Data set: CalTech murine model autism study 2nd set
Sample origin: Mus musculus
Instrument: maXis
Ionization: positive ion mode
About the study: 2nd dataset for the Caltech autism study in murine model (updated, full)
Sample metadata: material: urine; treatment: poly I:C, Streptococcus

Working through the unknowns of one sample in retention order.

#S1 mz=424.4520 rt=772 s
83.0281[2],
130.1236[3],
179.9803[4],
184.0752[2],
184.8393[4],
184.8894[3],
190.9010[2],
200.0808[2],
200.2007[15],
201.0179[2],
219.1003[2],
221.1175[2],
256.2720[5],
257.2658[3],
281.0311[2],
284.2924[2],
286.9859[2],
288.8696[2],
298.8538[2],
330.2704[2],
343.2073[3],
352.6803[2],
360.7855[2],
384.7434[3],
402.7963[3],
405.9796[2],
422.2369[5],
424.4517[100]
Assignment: Tentative composition C28H58NO+.

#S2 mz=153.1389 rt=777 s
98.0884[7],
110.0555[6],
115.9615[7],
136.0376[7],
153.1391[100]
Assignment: Tentative composition C9H17N2+.

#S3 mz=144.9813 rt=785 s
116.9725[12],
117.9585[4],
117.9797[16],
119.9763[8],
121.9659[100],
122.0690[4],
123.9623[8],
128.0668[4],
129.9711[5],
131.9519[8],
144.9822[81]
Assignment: Likely inorganic or metal-containing ion. (p = 0.80)
